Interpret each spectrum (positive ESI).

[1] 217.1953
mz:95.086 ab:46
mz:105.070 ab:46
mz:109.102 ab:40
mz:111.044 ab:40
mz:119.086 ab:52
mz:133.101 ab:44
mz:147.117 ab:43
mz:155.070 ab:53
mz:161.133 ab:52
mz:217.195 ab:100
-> Ion formula C16H25+; adduct and structure open. Collision energy 27.5.
Peak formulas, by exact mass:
- m/z 95.086 C7H11+ (loss of C9H14)
- m/z 105.070 C8H9+ (loss of C8H16)
- m/z 109.102 C8H13+ (loss of C8H12)
- m/z 119.086 C9H11+ (loss of C7H14)
- m/z 133.101 C10H13+ (loss of C6H12)
- m/z 147.117 C11H15+ (loss of C5H10)
- m/z 161.133 C12H17+ (loss of C4H8)
- m/z 217.195 precursor

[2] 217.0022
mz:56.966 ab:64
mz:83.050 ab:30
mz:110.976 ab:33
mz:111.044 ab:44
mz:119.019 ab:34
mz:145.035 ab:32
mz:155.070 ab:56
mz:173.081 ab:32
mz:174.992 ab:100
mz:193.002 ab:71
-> Reads as calcium adduct ion (CaC6H9O6+). Collision energy 27.5.

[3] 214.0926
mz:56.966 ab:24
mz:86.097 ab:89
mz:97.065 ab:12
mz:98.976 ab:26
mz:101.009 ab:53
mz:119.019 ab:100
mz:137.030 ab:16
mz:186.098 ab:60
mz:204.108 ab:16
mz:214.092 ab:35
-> Mass differences fit CO to 186.098. No confident formula. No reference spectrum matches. Collision energy 27.5.

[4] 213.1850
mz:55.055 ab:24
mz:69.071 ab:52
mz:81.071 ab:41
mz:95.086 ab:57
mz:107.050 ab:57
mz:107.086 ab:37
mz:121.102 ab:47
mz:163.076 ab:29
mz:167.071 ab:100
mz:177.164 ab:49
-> Likely formula C13H24O2 ([M+H]+, ion C13H25O2+). Collision energy 27.5.
Peak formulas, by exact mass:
- m/z 55.055 C4H7+ (loss of C9H18O2)
- m/z 69.071 C5H9+ (loss of C8H16O2)
- m/z 81.071 C6H9+ (loss of C7H16O2)
- m/z 95.086 C7H11+ (loss of C6H14O2)
- m/z 107.086 C8H11+ (loss of C5H14O2)
- m/z 177.164 C13H21+ (loss of 2 H2O)

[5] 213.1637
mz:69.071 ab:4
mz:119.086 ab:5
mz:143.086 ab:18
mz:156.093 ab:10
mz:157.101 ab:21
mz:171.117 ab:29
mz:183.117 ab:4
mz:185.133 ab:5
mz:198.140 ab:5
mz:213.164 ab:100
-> Tentative composition C16H21+. This spectrum alone may not be enough to confirm it. Collision energy 27.5.
Peak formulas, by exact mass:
- m/z 69.071 C5H9+ (loss of C11H12)
- m/z 119.086 C9H11+ (loss of C7H10)
- m/z 143.086 C11H11+ (loss of C5H10)
- m/z 156.093 C12H12+•
- m/z 157.101 C12H13+ (loss of C4H8)
- m/z 171.117 C13H15+ (loss of C3H6)
- m/z 183.117 C14H15+ (loss of C2H6)
- m/z 185.133 C14H17+ (loss of C2H4)
- m/z 198.140 C15H18+•
- m/z 213.164 precursor

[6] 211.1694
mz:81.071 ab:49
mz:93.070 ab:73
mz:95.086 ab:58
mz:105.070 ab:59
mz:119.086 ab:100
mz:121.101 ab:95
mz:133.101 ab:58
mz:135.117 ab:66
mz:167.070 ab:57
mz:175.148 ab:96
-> Likely formula C13H22O2 ([M+H]+, ion C13H23O2+). Collision energy 27.5.
Peak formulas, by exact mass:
- m/z 81.071 C6H9+ (loss of C7H14O2)
- m/z 93.070 C7H9+ (loss of C6H14O2)
- m/z 95.086 C7H11+ (loss of C6H12O2)
- m/z 105.070 C8H9+ (loss of C5H14O2)
- m/z 121.101 C9H13+ (loss of C4H10O2)
- m/z 133.101 C10H13+ (loss of C3H10O2)
- m/z 135.117 C10H15+ (loss of C3H8O2)
- m/z 175.148 C13H19+ (loss of 2 H2O)

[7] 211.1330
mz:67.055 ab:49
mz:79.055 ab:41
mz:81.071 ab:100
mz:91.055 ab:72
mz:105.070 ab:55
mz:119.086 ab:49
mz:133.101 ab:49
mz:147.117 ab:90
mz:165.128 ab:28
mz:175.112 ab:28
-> A weak lead: FA 12:2;O2, C12H20O4, [M+H-H2O]+. Collision energy 27.5.
Peak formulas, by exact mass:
- m/z 67.055 C5H7+ (loss of C7H12O3)
- m/z 79.055 C6H7+ (loss of C6H12O3)
- m/z 81.071 C6H9+ (loss of C6H10O3)
- m/z 91.055 C7H7+ (loss of C5H12O3)
- m/z 105.070 C8H9+ (loss of C4H10O3)
- m/z 119.086 C9H11+ (loss of C3H8O3)
- m/z 133.101 C10H13+ (loss of C2H6O3)
- m/z 147.117 C11H15+ (loss of CH2O2 + H2O)
- m/z 165.128 C11H17O+ (loss of CH2O2)
- m/z 175.112 C12H15O+ (loss of 2 H2O)

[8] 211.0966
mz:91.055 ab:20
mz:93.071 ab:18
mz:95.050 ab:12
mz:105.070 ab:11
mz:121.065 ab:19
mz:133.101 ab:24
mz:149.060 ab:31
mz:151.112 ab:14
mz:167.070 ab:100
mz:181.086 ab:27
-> Tentative composition C11H15O4+. This spectrum alone may not be enough to confirm it. Collision energy 27.5.
Possible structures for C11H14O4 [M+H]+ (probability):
- 11% 3-(4-hydroxy-3,5-dimethoxyphenyl)propanal, COc1cc(CCC=O)cc(OC)c1O
- 89% other
Peak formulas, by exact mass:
- m/z 91.055 C7H7+ (loss of C4H8O4)
- m/z 93.071 C7H9+ (loss of C4H6O4)
- m/z 95.050 C6H7O+ (loss of C5H8O3)
- m/z 105.070 C8H9+ (loss of C3H6O4)
- m/z 121.065 C8H9O+ (loss of C3H6O3)
- m/z 133.101 C10H13+ (loss of CH2O4)
- m/z 149.060 C9H9O2+ (loss of C2H6O2)
- m/z 167.070 C9H11O3+ (loss of C2H4O)
- m/z 181.086 C10H13O3+ (loss of CH2O)

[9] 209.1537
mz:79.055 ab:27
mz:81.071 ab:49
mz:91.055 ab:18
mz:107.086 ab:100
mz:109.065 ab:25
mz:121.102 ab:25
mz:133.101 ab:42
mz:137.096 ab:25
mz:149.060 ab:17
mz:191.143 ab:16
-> Tentative composition C13H21O2+. This spectrum alone may not be enough to confirm it. Collision energy 27.5.
Possible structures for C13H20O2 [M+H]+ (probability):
- 25% CC1=CC(=O)CC(C)(C)C1C=CC(C)O
- 75% other
Peak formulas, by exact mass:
- m/z 79.055 C6H7+ (loss of C7H14O2)
- m/z 81.071 C6H9+ (loss of C7H12O2)
- m/z 91.055 C7H7+ (loss of C6H14O2)
- m/z 107.086 C8H11+ (loss of C5H10O2)
- m/z 109.065 C7H9O+ (loss of C6H12O)
- m/z 121.102 C9H13+ (loss of C4H8O2)
- m/z 133.101 C10H13+ (loss of C3H8O2)
- m/z 137.096 C9H13O+ (loss of C4H8O)
- m/z 191.143 C13H19O+ (loss of H2O)

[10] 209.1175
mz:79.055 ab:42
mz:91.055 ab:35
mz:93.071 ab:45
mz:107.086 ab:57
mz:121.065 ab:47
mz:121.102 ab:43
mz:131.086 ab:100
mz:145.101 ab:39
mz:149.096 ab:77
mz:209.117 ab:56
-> [M+H-H2O]+ of C12H18O4; a weak lead is 12-hydroxyjasmonic acid, O=C(O)CC1CCC(=O)C1CC=CCCO or something close to it. Collision energy 27.5.
Possible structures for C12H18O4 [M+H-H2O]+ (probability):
- 22% 12-hydroxyjasmonic acid, O=C(O)CC1CCC(=O)C1CC=CCCO
- 6% 4'-hydroxyjasmonic acid, CC(O)C=CCC1C(=O)CCC1CC(=O)O
- 72% other
Peak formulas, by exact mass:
- m/z 79.055 C6H7+ (loss of C6H10O3)
- m/z 91.055 C7H7+ (loss of C5H10O3)
- m/z 93.071 C7H9+ (loss of C5H8O3)
- m/z 107.086 C8H11+ (loss of C4H6O3)
- m/z 121.065 C8H9O+ (loss of C4H8O2)
- m/z 121.102 C9H13+ (loss of C3H4O3)
- m/z 131.086 C10H11+ (loss of C2H6O3)
- m/z 145.101 C11H13+ (loss of CH2O2 + H2O)
- m/z 149.096 C10H13O+ (loss of C2H4O2)
- m/z 209.117 precursor

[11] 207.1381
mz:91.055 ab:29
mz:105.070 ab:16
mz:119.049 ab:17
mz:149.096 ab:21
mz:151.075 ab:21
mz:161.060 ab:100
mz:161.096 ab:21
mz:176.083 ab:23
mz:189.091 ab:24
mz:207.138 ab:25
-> Ion formula C13H19O2+; adduct and structure open. Collision energy 27.5.

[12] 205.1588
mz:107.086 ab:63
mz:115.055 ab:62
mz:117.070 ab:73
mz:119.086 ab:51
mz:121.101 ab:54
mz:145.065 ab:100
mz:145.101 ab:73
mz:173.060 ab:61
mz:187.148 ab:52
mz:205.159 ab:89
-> Ion formula C14H21O+; adduct and structure open. Collision energy 27.5.
Peak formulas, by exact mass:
- m/z 107.086 C8H11+ (loss of C6H10O)
- m/z 117.070 C9H9+ (loss of C5H12O)
- m/z 119.086 C9H11+ (loss of C5H10O)
- m/z 121.101 C9H13+ (loss of C5H8O)
- m/z 145.101 C11H13+ (loss of C3H8O)
- m/z 187.148 C14H19+ (loss of H2O)
- m/z 205.159 precursor

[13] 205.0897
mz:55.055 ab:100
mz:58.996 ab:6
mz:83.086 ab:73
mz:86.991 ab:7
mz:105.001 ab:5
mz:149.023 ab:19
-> Tentative composition C9H17O3S+. Collision energy 27.5.
Possible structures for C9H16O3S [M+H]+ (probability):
- 24% 6-hydroxyhexyl 2-sulfanylprop-2-enoate, C=C(S)C(=O)OCCCCCCO
- 76% other
Peak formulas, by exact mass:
- m/z 55.055 C4H7+ (loss of C5H10O3S)
- m/z 58.996 C2H3S+ (loss of C7H14O3)
- m/z 83.086 C6H11+ (loss of C3H6O3S)
- m/z 86.991 C3H3OS+ (loss of C6H14O2)
- m/z 105.001 C3H5O2S+ (loss of C6H12O)

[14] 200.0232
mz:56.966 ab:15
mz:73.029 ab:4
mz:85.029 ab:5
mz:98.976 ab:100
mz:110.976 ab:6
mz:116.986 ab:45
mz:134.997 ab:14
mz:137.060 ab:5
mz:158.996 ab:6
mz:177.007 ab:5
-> Reads as calcium adduct ion (CaC6H10NO4+). Collision energy 27.5.

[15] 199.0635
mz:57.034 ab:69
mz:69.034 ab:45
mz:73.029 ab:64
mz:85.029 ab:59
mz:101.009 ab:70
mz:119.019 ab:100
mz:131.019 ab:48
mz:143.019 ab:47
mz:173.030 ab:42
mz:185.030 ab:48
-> No confident formula. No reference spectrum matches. Collision energy 27.5.

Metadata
Study organism: Rosa multiflora
Instrument: Q Exactive
Title: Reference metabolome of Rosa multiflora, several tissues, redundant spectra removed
